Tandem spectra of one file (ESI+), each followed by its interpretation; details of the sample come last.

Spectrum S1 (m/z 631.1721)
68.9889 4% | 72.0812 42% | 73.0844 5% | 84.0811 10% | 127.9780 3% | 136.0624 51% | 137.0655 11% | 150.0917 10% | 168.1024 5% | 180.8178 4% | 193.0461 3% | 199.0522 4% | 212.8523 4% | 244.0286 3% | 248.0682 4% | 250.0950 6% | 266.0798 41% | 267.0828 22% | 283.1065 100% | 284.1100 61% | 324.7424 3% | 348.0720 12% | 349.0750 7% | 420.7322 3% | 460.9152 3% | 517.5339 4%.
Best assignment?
Ion C19H34N7O13P2+, likely [M+H]+ of C19H33N7O13P2; structure open. Likely class: Purine nucleotides. The selected precursor is its M+1 isotope peak. (p = 0.85). Elutes at 406 s. CE 35.

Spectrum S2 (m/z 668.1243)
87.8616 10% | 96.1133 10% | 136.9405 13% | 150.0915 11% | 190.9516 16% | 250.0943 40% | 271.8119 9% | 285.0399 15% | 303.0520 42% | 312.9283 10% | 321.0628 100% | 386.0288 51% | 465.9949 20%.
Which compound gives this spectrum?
Ion C19H33KN7O13P2+, likely [M+K]+ of C19H33N7O13P2; structure open. Likely class: Purine nucleotides. This ion alone may not settle the call. (p = 0.85). Elutes at 406 s. CE 35.

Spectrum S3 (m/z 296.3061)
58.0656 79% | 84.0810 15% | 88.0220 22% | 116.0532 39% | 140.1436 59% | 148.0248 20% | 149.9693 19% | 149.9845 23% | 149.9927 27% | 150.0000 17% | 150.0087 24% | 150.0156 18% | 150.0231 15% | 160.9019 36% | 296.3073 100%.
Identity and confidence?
No confident formula. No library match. Elutes at 414 s. CE 35.

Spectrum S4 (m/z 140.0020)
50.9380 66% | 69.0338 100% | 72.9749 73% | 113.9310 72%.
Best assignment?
Likely inorganic or metal-containing ion. (p = 0.65). Elutes at 419 s. CE 35.

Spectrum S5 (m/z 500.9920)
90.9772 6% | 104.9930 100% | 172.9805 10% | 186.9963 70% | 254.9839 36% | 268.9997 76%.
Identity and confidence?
Likely inorganic or metal-containing ion. A better scan would help confirm this. (p = 0.78). Elutes at 443 s. CE 35.

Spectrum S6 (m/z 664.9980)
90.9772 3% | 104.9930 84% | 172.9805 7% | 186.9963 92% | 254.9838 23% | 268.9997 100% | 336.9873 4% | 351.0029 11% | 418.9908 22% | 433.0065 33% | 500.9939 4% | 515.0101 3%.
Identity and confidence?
Formula candidates: C17H18N2O24P+ (score 0.08, explains 95%). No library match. Elutes at 445 s. CE 35.

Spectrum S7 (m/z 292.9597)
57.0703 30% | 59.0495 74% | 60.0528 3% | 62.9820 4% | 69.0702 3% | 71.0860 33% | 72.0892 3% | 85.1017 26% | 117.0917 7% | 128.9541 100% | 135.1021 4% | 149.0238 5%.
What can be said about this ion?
No confident formula. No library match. The spectrum may be mixed. Elutes at 455 s. CE 35.

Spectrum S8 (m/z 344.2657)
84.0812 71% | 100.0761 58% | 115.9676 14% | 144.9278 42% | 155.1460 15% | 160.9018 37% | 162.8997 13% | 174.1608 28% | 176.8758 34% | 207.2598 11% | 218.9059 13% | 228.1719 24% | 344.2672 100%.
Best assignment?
No confident formula. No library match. Elutes at 466 s. CE 35.

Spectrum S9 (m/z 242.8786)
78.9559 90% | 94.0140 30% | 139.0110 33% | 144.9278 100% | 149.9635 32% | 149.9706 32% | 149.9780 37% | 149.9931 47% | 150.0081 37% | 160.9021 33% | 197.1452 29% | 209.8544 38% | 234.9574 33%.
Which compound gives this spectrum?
Likely inorganic or metal-containing ion. (p = 0.65). Elutes at 467 s. CE 35.

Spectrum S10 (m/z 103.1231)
52.9763 8% | 67.9763 7% | 69.0702 11% | 71.1017 7% | 83.8706 7% | 86.0969 100% = C5H12N+ (NH3 lost).
Annotation?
Tentatively Cadaverine, NCCCCCN (C5H14N2, [M+H]+). Likely class: Organonitrogen compounds. (p = 0.52) The spectrum may be mixed. Elutes at 495 s. CE 35.
Possible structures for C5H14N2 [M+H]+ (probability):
Cadaverine, NCCCCCN: 52%
something else: 48%

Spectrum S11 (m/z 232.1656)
58.0654 20% = C3H8N+ | 84.0447 17% = C4H6NO+ | 97.9399 13% | 130.9970 13% | 131.9518 14% | 140.0710 35% = C7H10NO2+ (C3H12N2O lost) | 149.8988 13% | 149.9735 13% | 149.9819 22% | 149.9981 13% | 150.0060 18% | 158.0818 100% = C7H12NO3+ (C3H10N2 lost) | 163.0606 16% | 212.0596 13% | 215.1392 18% = C10H19N2O3+ (NH3 lost) | 232.1666 56% = precursor.
Identity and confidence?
Best ion formula, uncertain: C10H22N3O3+. (p = 0.70). Elutes at 521 s. CE 35.
Possible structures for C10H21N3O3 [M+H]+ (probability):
NCCCNCCNC(=O)CCCC(=O)O (in silico): 14%
4-[3-(3-aminopropylamino)propylamino]-4-oxobutanoic acid, NCCCNCCCNC(=O)CCC(=O)O: 11%
something else: 75%

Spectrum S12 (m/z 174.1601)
58.0655 8% = C3H8N+ | 72.0447 9% = C3H6NO+ | 79.0450 4% | 96.0239 4% | 100.0763 100% = C5H10NO+ (C3H10N2 lost) | 120.9130 4% | 156.1501 8% = C8H18N3+ (H2O lost) | 157.1342 7% = C8H17N2O+ (NH3 lost) | 174.1606 15% = precursor.
Best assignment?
Tentatively N-[3-(3-aminopropylamino)propyl]acetamide, CC(=O)NCCCNCCCN (C8H19N3O, [M+H]+). Likely class: Carboxylic acids and derivatives. (p = 0.52). Elutes at 576 s. CE 35.
Possible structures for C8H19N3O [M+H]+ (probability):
N-[3-(3-aminopropylamino)propyl]acetamide, CC(=O)NCCCNCCCN: 52%
something else: 48%

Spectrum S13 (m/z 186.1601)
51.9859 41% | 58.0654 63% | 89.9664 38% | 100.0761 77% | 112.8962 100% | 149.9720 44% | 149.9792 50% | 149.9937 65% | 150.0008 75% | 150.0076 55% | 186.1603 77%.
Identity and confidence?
The ion is C9H20N3O+. A better scan would help confirm this. Much of the strong signal is not assigned to this ion. Elutes at 585 s. CE 35.

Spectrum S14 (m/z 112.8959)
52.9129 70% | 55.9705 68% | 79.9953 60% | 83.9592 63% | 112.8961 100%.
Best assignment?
Likely inorganic or metal-containing ion. (p = 0.65). Elutes at 618 s. CE 35.

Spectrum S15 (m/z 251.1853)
57.0338 10% = C3H5O+ | 59.0495 100% = C3H7O+ | 68.0548 5% | 94.9300 5% | 99.8518 4% | 117.0915 9% = C6H13O2+ | 133.0074 5% | 176.8759 14% | 198.2140 6%.
Annotation?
Tentatively Tetrapropylene glycol, CC(O)COC(C)COC(C)COC(C)CO (C12H26O5, [M+H]+). Likely class: Organooxygen compounds. (p = 0.52). Elutes at 698 s. CE 35.
Possible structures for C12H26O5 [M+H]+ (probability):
Tetrapropylene glycol, CC(O)COC(C)COC(C)COC(C)CO: 52%
CC(O)COC(C)COCC(C)OCC(C)O: 6%
1-[2-[2-(2-hydroxypropoxy)propoxy]propoxy]propan-2-ol, CC(O)COCC(C)OCC(C)OCC(C)O: 5%
CC(O)COCC(C)OC(C)COCC(C)O: 5%
3-[3-[3-(3-hydroxypropoxy)propoxy]propoxy]propan-1-ol, OCCCOCCCOCCCOCCCO: 5%
something else: 27%

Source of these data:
Species: Vibrio cholerae
Acquired on: Thermo Fusion Orbitrap
Sample: strain: N16961 background; method: hilic pos; material: bacterial cells; sample source: Bacterial origin; factor: mutanat
Data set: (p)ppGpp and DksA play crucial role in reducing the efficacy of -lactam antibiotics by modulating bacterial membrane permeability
